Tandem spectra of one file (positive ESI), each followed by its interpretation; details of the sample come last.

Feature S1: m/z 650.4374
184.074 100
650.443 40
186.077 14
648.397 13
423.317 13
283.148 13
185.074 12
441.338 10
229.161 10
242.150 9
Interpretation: Likely the lipid PC 25:1;O (C33H64NO9P, [M+H]+). Confidence 0.75. Observed at 6.8 min.
Assigned peaks: 242.150 C9H25NO4P+; 283.148 C22H19+; 650.443 C33H65NO9P+ (precursor)

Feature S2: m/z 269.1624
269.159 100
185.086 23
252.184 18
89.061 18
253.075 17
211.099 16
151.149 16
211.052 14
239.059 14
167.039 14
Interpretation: Fragments with one fitting formula: 151.149 C11H19+, 89.061 C4H9O2+. Observed at 2.1 min.

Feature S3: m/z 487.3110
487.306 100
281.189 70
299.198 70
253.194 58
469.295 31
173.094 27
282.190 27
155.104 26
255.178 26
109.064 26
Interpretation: Not annotated. Observed at 6.8 min.

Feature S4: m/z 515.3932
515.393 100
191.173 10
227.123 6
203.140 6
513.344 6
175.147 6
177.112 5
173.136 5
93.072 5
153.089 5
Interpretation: Ion formula probably C27H56NaO7+. Another ion of the same compound would help confirm this. Observed at 7.5 min.

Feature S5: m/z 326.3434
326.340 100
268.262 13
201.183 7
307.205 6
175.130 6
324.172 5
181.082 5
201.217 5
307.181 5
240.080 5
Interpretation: Ion formula probably C21H44NO+. This scan alone may not settle the call. Observed at 5.4 min.

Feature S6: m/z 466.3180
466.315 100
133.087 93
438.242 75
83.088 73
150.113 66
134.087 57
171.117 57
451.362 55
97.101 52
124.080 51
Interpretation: Fragments with one fitting formula: 171.117 C13H15+, 97.101 C7H13+. Observed at 8.2 min.

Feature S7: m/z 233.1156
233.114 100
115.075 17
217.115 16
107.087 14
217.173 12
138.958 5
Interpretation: Ion formula probably C12H18NaO3+. Another ion of the same compound would help confirm this. Observed at 4.1 min.

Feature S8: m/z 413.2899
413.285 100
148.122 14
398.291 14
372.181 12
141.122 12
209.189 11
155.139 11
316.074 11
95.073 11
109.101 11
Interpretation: Fragments with one fitting formula: 109.101 C8H13+. Observed at 6.5 min.

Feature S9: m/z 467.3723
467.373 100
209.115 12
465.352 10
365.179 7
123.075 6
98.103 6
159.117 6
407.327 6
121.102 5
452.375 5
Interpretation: Ion formula probably C28H51O5+. Observed at 8.0 min.

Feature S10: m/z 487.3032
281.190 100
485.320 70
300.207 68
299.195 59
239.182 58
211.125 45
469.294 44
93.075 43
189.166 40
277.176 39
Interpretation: Neutral losses: H2O to 469.294. Observed at 6.8 min.

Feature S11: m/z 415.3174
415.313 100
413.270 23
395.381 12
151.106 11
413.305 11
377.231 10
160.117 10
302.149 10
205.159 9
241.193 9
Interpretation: Fragments with one fitting formula: 151.106 C5H15N2O3+. Observed at 8.5 min.

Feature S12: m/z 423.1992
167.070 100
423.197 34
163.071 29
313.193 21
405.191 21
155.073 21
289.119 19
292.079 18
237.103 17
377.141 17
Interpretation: Ion formula probably C22H31O8+. This scan alone may not settle the call. Some main peaks are unassigned, so the spectrum may be mixed. Observed at 3.0 min.

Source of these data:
Organism: Homo sapiens
Instrument: maXis
Preparation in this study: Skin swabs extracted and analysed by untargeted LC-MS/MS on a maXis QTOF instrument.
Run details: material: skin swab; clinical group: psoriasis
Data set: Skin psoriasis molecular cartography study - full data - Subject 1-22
Tags: Skin, Psoriasis
